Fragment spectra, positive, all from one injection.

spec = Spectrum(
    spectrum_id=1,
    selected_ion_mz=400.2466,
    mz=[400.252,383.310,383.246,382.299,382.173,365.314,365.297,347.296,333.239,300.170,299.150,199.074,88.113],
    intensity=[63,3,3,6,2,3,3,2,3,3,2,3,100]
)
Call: Small ions: 88.113 C5H14N+. Formula candidates: C24H34NO4+ (43% of fragment height). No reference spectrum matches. Eluted at 1.0 min.

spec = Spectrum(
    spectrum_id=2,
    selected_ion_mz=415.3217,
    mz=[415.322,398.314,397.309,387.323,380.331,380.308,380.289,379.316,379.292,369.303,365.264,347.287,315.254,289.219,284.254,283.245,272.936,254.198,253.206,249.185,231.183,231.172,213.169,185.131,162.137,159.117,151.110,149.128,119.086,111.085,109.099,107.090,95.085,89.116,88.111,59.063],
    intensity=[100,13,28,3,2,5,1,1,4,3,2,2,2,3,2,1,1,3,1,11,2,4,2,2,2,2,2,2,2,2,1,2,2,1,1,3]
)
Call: C27H43O3+; most likely C27H42O3 as [M+H]+. No structure assigned. Eluted at 1.3 min.
Fragment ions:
m/z 95.085 C7H11+
m/z 119.086 C9H11+
m/z 159.117 C12H15+
m/z 185.131 C14H17+
m/z 249.185 C16H25O2+
m/z 380.308 C27H40O+•
m/z 397.309 C27H41O2+ (loss of H2O)
m/z 415.322 precursor

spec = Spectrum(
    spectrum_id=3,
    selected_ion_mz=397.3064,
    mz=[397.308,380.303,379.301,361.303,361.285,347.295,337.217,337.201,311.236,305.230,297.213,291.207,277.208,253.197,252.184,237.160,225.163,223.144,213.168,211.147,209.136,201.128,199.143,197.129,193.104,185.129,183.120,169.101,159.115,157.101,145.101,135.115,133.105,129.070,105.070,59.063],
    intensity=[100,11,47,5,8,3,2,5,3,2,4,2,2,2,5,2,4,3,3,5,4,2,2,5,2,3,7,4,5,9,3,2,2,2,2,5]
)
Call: Tentative composition C22H41N2O4+. Eluted at 1.2 min.

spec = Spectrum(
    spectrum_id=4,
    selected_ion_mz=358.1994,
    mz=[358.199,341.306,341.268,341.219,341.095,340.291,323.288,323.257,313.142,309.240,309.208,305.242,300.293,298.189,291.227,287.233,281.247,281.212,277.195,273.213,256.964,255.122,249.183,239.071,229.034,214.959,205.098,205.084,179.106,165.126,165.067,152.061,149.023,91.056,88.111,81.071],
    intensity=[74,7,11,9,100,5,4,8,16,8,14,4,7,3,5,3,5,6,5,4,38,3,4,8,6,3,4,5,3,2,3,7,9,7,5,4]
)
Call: Losses from the precursor: C2H7N to 313.142. Small ions: 88.111 C5H14N+. Formula: undetermined. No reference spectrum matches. Eluted at 1.0 min.

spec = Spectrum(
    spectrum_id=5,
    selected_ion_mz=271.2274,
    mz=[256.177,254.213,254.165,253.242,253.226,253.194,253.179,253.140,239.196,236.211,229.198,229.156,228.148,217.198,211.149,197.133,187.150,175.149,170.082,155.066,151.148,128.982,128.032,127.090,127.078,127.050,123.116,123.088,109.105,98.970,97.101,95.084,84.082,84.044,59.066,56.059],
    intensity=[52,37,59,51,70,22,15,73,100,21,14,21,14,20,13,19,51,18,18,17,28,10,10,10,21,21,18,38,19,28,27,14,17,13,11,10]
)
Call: Small ions: 151.148 C11H19+, 123.116 C9H15+, 97.101 C7H13+. Formula: undetermined. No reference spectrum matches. Eluted at 1.4 min.

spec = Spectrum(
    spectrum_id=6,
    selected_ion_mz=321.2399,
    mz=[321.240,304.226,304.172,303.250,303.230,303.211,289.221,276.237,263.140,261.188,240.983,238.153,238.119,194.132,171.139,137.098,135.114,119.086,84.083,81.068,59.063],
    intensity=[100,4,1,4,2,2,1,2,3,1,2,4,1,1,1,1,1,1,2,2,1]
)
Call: Losses from the precursor: H2O to 303.230. Small ions: 119.086 C9H11+. Formula: undetermined. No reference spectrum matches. Eluted at 1.3 min.

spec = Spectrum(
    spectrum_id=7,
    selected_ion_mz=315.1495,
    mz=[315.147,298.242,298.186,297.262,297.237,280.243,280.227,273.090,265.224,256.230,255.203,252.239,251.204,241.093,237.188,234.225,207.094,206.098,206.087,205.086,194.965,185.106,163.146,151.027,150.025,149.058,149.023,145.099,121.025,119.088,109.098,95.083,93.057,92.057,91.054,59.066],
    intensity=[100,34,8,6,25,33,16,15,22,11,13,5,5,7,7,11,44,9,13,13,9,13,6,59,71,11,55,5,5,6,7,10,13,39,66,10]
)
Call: Tentative composition C19H21O4+. The selected precursor is its M+2 isotope peak. Eluted at 1.0 min.

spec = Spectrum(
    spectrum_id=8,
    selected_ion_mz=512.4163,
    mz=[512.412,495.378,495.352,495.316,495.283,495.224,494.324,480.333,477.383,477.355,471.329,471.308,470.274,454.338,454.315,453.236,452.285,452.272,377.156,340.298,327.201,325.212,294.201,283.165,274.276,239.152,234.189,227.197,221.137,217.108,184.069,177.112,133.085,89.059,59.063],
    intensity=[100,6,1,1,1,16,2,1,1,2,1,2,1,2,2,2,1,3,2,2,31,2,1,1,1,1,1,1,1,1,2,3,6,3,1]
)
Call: Tentatively Dodecylheptaglycol, CCCCCCCCCCCCOCCOCCOCCOCCOCCOCCOCCO or a related isomer (C26H54O8, [M+NH4]+). Eluted at 1.2 min.
Ranked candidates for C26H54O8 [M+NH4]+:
Dodecylheptaglycol, CCCCCCCCCCCCOCCOCCOCCOCCOCCOCCOCCO, p=0.40
CCCCCCOCCOCCOCCOCCOCCOCCOCCOCCCCCC, p=0.06
none of these, p=0.54
Fragment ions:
m/z 89.059 C4H9O2+
m/z 133.085 C6H13O3+
m/z 177.112 C8H17O4+
m/z 327.201 C14H31O8+
m/z 454.338 C22H48NO8+ (loss of C4H10)
m/z 512.412 precursor

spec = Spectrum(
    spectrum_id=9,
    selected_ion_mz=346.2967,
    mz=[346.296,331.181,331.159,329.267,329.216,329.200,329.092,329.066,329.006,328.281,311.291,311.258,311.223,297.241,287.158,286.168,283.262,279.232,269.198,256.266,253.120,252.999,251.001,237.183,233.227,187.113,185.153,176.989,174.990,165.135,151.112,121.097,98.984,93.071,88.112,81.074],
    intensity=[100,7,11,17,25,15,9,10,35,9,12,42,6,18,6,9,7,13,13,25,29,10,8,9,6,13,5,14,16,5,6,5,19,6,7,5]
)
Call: The ion is C19H40NO4+. A better scan would help confirm this. Eluted at 1.3 min.

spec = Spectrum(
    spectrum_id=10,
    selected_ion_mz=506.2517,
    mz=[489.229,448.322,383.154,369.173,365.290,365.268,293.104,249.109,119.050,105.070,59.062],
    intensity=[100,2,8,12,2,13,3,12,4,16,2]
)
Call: Tentative composition C30H36NO6+. Eluted at 1.4 min.
Fragment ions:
m/z 105.070 C8H9+
m/z 119.050 C8H7O+
m/z 369.173 C25H23NO2+•
m/z 489.229 C30H33O6+ (loss of NH3)

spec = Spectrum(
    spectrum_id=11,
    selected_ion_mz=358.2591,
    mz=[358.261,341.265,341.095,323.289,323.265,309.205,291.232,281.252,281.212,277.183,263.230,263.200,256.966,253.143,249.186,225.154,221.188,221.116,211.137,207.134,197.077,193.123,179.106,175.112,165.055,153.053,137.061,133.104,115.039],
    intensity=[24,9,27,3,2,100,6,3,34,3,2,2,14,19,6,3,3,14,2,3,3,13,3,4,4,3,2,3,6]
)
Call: Tentative composition C19H36NO5+. Eluted at 1.4 min.
Fragment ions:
m/z 115.039 C5H7O3+
m/z 165.055 C9H9O3+
m/z 193.123 C12H17O2+
m/z 249.186 C16H25O2+
m/z 281.212 C17H29O3+ (loss of C2H7NO2)
m/z 309.205 C18H29O4+ (loss of CH7NO)
m/z 358.261 precursor

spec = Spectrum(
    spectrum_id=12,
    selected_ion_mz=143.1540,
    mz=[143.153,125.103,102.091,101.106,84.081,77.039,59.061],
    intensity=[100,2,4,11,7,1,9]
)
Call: C8H19N2+; most likely C8H18N2 as [M+H]+. No structure assigned. Eluted at 1.3 min.

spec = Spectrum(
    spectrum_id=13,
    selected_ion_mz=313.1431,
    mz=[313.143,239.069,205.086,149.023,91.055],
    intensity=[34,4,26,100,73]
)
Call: Likely Benzyl butyl phthalate, CCCCOC(=O)c1ccccc1C(=O)OCc1ccccc1 or a close isomer (C19H20O4, [M+H]+). Eluted at 1.0 min.
Ranked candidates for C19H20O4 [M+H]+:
Benzyl butyl phthalate, CCCCOC(=O)c1ccccc1C(=O)OCc1ccccc1, p=0.45
none of these, p=0.55
Fragment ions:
m/z 91.055 C7H7+
m/z 149.023 C8H5O3+
m/z 205.086 C12H13O3+
m/z 239.069 C15H11O3+ (loss of C4H10O)
m/z 313.143 precursor

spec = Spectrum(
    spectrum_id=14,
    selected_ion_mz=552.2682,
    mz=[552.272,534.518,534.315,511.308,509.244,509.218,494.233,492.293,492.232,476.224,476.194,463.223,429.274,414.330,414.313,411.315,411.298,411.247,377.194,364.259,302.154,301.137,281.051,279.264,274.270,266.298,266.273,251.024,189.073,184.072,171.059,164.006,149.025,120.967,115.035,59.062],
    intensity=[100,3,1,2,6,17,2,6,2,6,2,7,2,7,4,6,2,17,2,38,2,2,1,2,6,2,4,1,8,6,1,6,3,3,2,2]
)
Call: Tentative composition C26H44NNaO8P+. Another ion of the same compound would help confirm this. Eluted at 1.5 min.

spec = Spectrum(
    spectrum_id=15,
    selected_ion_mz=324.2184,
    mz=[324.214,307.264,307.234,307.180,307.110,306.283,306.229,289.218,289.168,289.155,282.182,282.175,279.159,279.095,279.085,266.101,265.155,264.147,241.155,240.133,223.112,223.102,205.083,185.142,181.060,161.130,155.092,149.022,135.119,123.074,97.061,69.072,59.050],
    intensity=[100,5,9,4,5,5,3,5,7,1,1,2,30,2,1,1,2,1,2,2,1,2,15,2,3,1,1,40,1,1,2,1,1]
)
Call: Tentative composition C18H30NO4+. A better scan would help confirm this. Eluted at 1.3 min.
Fragment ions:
m/z 149.022 C8H5O3+
m/z 279.159 C16H23O4+ (loss of C2H7N)
m/z 324.214 precursor

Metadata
Species: Mus musculus
Material: macrophages
Genotype: wild type
Method: QTOF positive mode
Title: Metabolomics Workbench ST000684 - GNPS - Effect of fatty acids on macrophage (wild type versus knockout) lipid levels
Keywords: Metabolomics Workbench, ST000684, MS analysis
